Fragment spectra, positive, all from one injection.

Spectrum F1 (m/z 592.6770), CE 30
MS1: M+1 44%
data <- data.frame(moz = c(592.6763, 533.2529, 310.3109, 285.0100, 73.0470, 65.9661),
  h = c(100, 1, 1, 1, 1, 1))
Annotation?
Likely siloxane background ion. (p = 0.95). tR 7.4 min.

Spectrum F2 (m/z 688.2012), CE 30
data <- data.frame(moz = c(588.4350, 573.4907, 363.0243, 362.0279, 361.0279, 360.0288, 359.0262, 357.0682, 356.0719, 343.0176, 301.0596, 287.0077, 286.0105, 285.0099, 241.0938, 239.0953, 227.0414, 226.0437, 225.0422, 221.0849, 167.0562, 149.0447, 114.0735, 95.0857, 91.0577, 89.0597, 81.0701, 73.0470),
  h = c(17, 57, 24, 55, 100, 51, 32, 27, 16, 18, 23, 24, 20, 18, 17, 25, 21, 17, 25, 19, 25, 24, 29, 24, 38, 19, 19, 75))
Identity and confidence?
Fragments with one fitting formula: 167.0562 C6H7N4O2+, 149.0447 C5H9O5+, 95.0857 C7H11+, 89.0597 C4H9O2+, 81.0701 C6H9+. Possible markers: 89.0597 (polyethylene glycol unit). The spectrum may be mixed. tR 7.4 min.

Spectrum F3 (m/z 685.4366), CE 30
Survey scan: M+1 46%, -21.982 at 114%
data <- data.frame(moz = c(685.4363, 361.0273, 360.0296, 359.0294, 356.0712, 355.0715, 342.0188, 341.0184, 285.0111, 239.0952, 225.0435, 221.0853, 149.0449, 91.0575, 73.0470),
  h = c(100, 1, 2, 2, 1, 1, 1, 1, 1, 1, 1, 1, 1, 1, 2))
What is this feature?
Likely siloxane background ion. (p = 0.95). tR 7.4 min.

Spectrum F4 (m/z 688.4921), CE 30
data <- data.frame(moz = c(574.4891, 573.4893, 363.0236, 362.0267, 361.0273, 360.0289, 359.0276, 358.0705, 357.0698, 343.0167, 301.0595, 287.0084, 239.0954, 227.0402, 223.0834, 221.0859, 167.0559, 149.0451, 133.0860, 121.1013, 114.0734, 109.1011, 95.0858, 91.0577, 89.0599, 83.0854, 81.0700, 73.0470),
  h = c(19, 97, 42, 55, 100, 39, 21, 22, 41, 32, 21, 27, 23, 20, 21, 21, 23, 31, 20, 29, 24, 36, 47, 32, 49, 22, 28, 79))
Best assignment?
Tentative composition C37H71NO8P+. The spectrum may be mixed. tR 7.4 min.

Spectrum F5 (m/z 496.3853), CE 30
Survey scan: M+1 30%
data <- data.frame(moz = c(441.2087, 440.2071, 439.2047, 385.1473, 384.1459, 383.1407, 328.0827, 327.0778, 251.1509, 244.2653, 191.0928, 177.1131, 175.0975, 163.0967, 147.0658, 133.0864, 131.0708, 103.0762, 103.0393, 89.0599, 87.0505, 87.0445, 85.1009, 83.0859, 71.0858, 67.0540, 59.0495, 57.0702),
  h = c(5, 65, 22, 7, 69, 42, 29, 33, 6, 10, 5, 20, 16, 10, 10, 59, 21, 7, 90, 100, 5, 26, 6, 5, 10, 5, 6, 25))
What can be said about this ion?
Tentative composition C25H54NO8+. The call may need more than this one scan. (p = 0.80). tR 7.4 min.
Annotated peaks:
- 57.0702: C4H9+
- 59.0495: C3H7O+
- 67.0540: C5H7+
- 71.0858: C5H11+
- 83.0859: C6H11+
- 85.1009: C6H13+
- 87.0445: C4H7O2+
- 89.0599: C4H9O2+
- 103.0393: C4H7O3+
- 103.0762: C5H11O2+
- 131.0708: C6H11O3+
- 133.0864: C6H13O3+
- 147.0658: C6H11O4+
- 163.0967: C7H15O4+
- 175.0975: C8H15O4+
- 177.1131: C8H17O4+

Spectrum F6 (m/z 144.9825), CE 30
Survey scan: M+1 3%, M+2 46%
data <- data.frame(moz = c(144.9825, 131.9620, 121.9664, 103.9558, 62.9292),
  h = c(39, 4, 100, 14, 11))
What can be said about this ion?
Likely inorganic or metal-containing ion. (p = 0.80). tR 7.4 min.

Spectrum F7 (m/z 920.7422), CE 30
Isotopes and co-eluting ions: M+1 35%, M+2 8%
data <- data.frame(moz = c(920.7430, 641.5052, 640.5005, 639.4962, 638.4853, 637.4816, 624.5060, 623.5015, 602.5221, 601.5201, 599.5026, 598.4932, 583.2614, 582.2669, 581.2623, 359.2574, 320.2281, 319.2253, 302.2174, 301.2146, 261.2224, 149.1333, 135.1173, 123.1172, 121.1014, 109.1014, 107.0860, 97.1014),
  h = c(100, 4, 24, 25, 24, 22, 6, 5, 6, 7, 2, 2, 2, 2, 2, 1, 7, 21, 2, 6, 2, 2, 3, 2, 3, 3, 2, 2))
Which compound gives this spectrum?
Tentative composition C57H100NaO7+. tR 7.4 min.

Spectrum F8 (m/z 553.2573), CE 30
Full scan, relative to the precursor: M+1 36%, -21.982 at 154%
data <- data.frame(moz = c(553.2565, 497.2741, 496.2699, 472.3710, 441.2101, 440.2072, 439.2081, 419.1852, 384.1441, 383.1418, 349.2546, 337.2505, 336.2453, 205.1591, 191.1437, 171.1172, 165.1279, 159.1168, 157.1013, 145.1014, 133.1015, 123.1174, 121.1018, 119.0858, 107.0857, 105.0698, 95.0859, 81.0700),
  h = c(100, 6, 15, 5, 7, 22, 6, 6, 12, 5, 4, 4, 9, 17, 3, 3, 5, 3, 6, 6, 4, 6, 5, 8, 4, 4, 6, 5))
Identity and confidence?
Fragments with one fitting formula: 171.1172 C13H15+, 165.1279 C11H17O+, 159.1168 C12H15+, 157.1013 C12H13+, 145.1014 C11H13+, 133.1015 C10H13+, 123.1174 C9H15+, 121.1018 C9H13+, 119.0858 C9H11+, 107.0857 C8H11+, 105.0698 C8H9+, 95.0859 C7H11+, 81.0700 C6H9+. tR 7.4 min.

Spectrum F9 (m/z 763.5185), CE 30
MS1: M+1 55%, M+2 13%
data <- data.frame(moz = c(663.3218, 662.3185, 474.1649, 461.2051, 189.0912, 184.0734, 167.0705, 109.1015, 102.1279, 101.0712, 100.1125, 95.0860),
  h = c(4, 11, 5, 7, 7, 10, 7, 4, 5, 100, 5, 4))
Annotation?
Fragments with one fitting formula: 167.0705 C9H11O3+, 102.1279 C6H16N+, 101.0712 C4H9N2O+. tR 7.4 min.

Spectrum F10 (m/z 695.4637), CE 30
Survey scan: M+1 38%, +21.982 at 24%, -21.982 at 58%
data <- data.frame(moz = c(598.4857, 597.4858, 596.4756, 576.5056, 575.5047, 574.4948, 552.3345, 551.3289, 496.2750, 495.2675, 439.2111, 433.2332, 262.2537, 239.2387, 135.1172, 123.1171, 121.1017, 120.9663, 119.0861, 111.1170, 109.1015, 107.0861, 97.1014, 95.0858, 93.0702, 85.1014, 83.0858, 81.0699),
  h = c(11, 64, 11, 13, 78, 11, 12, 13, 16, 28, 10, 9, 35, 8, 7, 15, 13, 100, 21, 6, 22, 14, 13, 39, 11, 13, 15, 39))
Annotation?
The ion is C37H69NaO8P+. tR 7.5 min.

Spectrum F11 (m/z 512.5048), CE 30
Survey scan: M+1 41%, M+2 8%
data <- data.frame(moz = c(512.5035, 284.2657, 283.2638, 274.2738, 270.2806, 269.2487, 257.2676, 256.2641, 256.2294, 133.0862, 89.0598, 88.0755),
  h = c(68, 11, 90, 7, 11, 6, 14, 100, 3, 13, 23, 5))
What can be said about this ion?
The ion is C32H66NO3+. A better scan would help confirm this. (p = 0.97). tR 7.5 min.
Annotated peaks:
- 88.0755: C4H10NO+
- 256.2641: C16H34NO+
- 269.2487: C17H33O2+
- 270.2806: C17H36NO+
- 274.2738: C16H36NO2+
- 283.2638: C18H35O2+
- 512.5035: C32H66NO3+ precursor

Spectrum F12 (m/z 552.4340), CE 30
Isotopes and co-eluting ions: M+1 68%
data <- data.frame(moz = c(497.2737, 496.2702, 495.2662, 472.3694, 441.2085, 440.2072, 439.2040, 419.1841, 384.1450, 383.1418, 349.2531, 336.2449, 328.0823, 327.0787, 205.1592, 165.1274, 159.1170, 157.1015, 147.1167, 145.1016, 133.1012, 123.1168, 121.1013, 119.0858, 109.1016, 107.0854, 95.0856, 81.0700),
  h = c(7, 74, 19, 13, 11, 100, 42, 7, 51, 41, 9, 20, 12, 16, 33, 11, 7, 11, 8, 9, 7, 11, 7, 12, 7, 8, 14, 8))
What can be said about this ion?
Fragments with one fitting formula: 165.1274 C11H17O+, 159.1170 C12H15+, 157.1015 C12H13+, 147.1167 C11H15+, 145.1016 C11H13+, 133.1012 C10H13+, 123.1168 C9H15+, 121.1013 C9H13+, 119.0858 C9H11+, 109.1016 C8H13+, 107.0854 C8H11+, 95.0856 C7H11+, 81.0700 C6H9+. tR 7.5 min.

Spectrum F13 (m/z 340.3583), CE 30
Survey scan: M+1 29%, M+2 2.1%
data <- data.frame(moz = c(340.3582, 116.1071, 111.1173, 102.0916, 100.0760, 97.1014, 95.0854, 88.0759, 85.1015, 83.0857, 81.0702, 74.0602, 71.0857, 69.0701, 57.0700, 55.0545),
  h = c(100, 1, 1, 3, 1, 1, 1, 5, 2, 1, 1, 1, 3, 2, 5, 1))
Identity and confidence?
Tentatively Docosanamide, CCCCCCCCCCCCCCCCCCCCCC(N)=O or a related isomer (C22H45NO, [M+H]+). Likely class: Fatty Acyls. (p = 0.65). tR 7.5 min.
Annotated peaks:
- 55.0545: C4H7+
- 57.0700: C4H9+
- 69.0701: C5H9+
- 71.0857: C5H11+
- 74.0602: C3H8NO+
- 81.0702: C6H9+
- 83.0857: C6H11+
- 85.1015: C6H13+
- 88.0759: C4H10NO+
- 95.0854: C7H11+
- 97.1014: C7H13+
- 100.0760: C5H10NO+
- 102.0916: C5H12NO+
- 111.1173: C8H15+
- 116.1071: C6H14NO+
- 340.3582: C22H46NO+ precursor
Possible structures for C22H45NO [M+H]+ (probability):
- Docosanamide, CCCCCCCCCCCCCCCCCCCCCC(N)=O: 65%
- none of these: 35%

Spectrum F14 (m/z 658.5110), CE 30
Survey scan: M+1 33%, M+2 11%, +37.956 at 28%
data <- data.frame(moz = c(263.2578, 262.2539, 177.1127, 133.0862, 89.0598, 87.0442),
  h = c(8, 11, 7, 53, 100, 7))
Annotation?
Ion C33H72NO11+, likely [M+NH4]+ of C33H68O11; structure open. Likely class: Organooxygen compounds. (p = 0.76). tR 7.5 min.
Annotated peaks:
- 87.0442: C4H7O2+
- 89.0598: C4H9O2+
- 133.0862: C6H13O3+
- 177.1127: C8H17O4+
- 262.2539: C18H32N+
Possible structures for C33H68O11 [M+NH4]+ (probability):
- C13-Alcohol-10-ethoxylate, CCCCCCCCCCCCCOCCOCCOCCOCCOCCOCCOCCOCCOCCOCCO: 23%
- CCCCCCCCCCCC(C)OCCOCCOCCOCCOCCOCCOCCOCCOCCOCCO: 20%
- CC(C)CCCCCCCCCCOCCOCCOCCOCCOCCOCCOCCOCCOCCOCCO: 5%
- none of these: 52%

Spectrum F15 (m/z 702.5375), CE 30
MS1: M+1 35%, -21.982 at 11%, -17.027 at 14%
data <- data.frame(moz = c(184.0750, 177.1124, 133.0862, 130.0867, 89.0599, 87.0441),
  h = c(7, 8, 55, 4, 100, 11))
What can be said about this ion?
Tentative composition C35H76NO12+. (p = 0.58). tR 7.5 min.
Annotated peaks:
- 87.0441: C4H7O2+
- 89.0599: C4H9O2+
- 133.0862: C6H13O3+
- 177.1124: C8H17O4+
Possible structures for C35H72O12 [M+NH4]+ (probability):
- CCCCCCCCCCCCCOCCOCCOCCOCCOCCOCCOCCOCCOCCOCCOCCO: 41%
- none of these: 59%

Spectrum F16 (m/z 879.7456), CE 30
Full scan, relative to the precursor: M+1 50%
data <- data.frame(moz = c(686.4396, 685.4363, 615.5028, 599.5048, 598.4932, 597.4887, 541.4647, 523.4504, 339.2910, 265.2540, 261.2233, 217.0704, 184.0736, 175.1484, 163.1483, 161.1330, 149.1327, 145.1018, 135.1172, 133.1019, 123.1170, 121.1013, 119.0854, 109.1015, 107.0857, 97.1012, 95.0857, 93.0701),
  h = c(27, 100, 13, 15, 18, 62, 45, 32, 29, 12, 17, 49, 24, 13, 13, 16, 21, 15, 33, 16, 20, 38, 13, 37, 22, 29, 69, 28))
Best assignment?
The ion is C57H99O6+. Likely class: Glycerolipids. (p = 0.99). tR 7.5 min.
Annotated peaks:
- 93.0701: C7H9+
- 95.0857: C7H11+
- 97.1012: C7H13+
- 107.0857: C8H11+
- 109.1015: C8H13+
- 119.0854: C9H11+
- 121.1013: C9H13+
- 123.1170: C9H15+
- 133.1019: C10H13+
- 135.1172: C10H15+
- 145.1018: C11H13+
- 149.1327: C11H17+
- 161.1330: C12H17+
- 163.1483: C12H19+
- 175.1484: C13H19+
- 184.0736: C9H12O4+•
- 217.0704: C9H13O6+
- 265.2540: C18H33O+
- 339.2910: C21H39O3+
- 523.4504: C36H59O2+
- 597.4887: C39H65O4+
- 599.5048: C39H67O4+

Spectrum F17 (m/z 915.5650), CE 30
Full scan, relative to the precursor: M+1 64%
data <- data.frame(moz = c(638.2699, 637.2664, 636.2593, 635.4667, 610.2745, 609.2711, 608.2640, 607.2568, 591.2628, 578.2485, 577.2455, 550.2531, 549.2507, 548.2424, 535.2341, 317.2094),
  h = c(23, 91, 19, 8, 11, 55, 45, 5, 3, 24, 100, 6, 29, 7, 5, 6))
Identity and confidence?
Tentative composition C56H75N4O7+. (p = 0.52). tR 7.5 min.
Annotated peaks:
- 535.2341: C32H31N4O4+
- 549.2507: C33H33N4O4+
- 577.2455: C34H33N4O5+
- 607.2568: C35H35N4O6+
- 609.2711: C35H37N4O6+
- 636.2593: C36H36N4O7+•
- 637.2664: C36H37N4O7+

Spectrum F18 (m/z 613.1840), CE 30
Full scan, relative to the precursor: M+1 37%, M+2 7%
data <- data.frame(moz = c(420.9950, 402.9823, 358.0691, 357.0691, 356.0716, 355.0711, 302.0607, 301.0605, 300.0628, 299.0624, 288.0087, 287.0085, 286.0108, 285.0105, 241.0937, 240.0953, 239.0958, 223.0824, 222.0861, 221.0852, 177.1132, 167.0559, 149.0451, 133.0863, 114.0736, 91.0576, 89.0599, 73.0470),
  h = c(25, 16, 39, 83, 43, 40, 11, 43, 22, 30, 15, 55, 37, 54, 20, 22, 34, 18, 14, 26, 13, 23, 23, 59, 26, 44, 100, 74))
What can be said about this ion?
Fragments with one fitting formula: 149.0451 C5H9O5+, 133.0863 C6H13O3+, 89.0599 C4H9O2+. Possible markers: 133.0863 (polyethylene glycol unit), 89.0599 (polyethylene glycol unit). tR 7.5 min.

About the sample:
Instrument: Thermo Orbitrap Exploris 120
Study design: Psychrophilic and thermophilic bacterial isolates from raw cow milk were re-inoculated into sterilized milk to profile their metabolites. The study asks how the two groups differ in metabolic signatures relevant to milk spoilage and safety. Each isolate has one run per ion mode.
Strain: isolate A40
Treatment: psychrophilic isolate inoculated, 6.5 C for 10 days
Method: positive ion mode
Material: sterilized milk culture
Group: psychrophile
Dataset: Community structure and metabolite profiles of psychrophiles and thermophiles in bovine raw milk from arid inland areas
